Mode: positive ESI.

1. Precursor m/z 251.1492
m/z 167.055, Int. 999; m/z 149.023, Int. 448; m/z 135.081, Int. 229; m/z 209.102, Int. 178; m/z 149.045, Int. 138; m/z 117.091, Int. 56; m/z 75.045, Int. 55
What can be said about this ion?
Unknown. The spectrum may be mixed. Retention 2.6 min.

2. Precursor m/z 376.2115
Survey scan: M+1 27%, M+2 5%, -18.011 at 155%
m/z 191.107, Int. 999 "C12H15O2+ (*C(C)(C)c1ccc(OCC2CO2)cc1)"; m/z 209.117, Int. 683 "C12H17O3+ (*C(C)(C)c1ccc(OCC(O)CO)cc1)"; m/z 135.081, Int. 639 "C9H11O+"; m/z 75.971, Int. 162; m/z 176.969, Int. 154; m/z 53.924, Int. 135
What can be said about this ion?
Likely Bisphenol A (2,3-dihydroxypropyl) glycidyl ether, CC(C)(c1ccc(OCC(O)CO)cc1)c1ccc(OCC2CO2)cc1 (C21H26O5, [M+NH4]+). Class: Benzene and substituted derivatives. Retention 2.5 min.
Candidates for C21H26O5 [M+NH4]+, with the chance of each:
Bisphenol A (2,3-dihydroxypropyl) glycidyl ether, CC(C)(c1ccc(OCC(O)CO)cc1)c1ccc(OCC2CO2)cc1, p=0.87
not listed, p=0.13

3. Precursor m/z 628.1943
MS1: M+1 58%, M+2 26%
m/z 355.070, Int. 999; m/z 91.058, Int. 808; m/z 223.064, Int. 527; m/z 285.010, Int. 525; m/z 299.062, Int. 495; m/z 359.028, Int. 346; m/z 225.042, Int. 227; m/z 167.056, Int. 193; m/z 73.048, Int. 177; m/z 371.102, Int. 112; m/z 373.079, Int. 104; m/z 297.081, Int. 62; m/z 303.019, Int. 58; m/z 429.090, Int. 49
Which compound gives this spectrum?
Likely siloxane background ion. Retention 2.5 min.

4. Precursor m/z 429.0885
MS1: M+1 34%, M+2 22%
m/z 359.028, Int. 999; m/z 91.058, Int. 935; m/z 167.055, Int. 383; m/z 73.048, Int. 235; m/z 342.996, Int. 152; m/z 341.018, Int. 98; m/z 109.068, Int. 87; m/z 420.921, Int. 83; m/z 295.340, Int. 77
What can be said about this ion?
Likely siloxane background ion. Retention 2.5 min.

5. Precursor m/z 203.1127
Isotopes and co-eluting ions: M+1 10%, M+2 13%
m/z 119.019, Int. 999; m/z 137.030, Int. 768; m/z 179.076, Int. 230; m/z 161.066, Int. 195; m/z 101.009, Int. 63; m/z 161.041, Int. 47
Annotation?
Reads as magnesium adduct ion (MgC8H19O4+). Retention 2.5 min.

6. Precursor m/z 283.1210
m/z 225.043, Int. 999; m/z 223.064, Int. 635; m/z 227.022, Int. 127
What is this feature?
Likely siloxane background ion. Retention 2.5 min.

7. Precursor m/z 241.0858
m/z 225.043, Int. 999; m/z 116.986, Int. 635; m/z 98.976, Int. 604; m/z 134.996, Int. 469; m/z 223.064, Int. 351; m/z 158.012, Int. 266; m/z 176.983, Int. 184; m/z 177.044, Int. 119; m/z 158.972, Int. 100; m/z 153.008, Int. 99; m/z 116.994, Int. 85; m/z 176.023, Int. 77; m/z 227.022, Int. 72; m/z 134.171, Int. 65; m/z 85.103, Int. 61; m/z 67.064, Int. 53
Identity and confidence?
Reads as calcium adduct ion (CaC9H17N2O3+). The spectrum may be mixed. Retention 2.6 min.

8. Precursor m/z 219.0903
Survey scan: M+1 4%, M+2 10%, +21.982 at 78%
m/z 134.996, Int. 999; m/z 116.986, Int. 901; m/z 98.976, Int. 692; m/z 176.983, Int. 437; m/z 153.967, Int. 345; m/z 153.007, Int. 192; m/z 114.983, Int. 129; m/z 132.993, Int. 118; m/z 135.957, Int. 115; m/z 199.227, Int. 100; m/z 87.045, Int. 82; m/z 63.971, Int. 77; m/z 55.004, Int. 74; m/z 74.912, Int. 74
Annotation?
Reads as calcium adduct ion (CaC8H19O4+). Retention 2.5 min.

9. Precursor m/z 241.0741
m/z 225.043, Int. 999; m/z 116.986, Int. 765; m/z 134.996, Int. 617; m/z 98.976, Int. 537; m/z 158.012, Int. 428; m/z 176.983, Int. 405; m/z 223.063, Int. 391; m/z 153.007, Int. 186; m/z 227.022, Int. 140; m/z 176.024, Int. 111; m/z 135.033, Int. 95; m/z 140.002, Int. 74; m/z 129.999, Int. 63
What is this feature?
Likely siloxane background ion. The spectrum may be mixed. Retention 2.6 min.

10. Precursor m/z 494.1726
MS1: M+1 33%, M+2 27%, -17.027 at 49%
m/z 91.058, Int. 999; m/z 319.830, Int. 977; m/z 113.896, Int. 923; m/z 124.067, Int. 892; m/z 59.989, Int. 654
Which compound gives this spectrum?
Likely siloxane background ion. This scan alone may not settle the call. Retention 2.6 min.

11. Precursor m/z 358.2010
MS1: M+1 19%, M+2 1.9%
m/z 191.107, Int. 999 "C12H15O2+ (*C(C)(C)c1ccc(OCC2CO2)cc1)"; m/z 300.061, Int. 713; m/z 135.081, Int. 265 "C9H11O+"; m/z 91.058, Int. 258; m/z 161.096, Int. 244 "C11H13O+"; m/z 358.200, Int. 169 "C21H28NO4+ (precursor)"; m/z 142.097, Int. 130; m/z 105.918, Int. 111
What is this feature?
Likely Bisphenol A diglycidyl ether, CC(C)(c1ccc(OCC2CO2)cc1)c1ccc(OCC2CO2)cc1 (C21H24O4, [M+NH4]+). Class: Benzene and substituted derivatives. Retention 2.6 min.
Candidates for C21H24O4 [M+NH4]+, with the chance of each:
Bisphenol A diglycidyl ether, CC(C)(c1ccc(OCC2CO2)cc1)c1ccc(OCC2CO2)cc1, p=0.71
not listed, p=0.29

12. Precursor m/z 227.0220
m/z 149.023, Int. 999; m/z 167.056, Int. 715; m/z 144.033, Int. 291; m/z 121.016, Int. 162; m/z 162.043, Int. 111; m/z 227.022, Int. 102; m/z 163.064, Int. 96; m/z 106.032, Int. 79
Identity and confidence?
Likely siloxane background ion. Retention 2.6 min.

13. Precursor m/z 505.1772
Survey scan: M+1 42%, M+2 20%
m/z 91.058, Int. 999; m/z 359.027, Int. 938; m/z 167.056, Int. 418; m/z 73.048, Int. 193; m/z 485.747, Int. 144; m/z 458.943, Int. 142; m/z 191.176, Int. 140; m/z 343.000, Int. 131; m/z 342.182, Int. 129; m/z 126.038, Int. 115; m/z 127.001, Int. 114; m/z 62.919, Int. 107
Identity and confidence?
Likely siloxane background ion. Retention 2.6 min.

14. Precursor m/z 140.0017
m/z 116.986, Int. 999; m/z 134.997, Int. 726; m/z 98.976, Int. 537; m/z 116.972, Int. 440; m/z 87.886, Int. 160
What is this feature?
Likely inorganic or metal-containing ion. Retention 2.6 min.

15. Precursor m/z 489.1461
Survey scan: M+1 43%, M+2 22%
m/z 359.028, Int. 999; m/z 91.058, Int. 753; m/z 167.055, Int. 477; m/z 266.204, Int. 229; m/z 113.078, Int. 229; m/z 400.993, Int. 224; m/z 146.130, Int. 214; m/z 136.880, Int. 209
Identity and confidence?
Likely siloxane background ion. Retention 2.5 min.

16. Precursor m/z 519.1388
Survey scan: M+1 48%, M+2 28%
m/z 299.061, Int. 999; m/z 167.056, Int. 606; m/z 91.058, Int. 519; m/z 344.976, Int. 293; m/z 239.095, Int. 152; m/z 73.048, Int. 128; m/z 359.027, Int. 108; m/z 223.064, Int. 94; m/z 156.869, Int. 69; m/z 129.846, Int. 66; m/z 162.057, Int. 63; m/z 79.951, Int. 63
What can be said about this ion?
Likely siloxane background ion. Retention 2.6 min.

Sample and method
Organism: Homo sapiens
Instrument: Thermo Scientific Q Exactive Orbitrap
Method: lipidomics positive mode
Clinical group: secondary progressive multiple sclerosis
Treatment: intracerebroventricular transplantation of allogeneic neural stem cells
Material: cerebrospinal fluid
Time: 12 months after transplantation
This injection: time group: FU12
Study: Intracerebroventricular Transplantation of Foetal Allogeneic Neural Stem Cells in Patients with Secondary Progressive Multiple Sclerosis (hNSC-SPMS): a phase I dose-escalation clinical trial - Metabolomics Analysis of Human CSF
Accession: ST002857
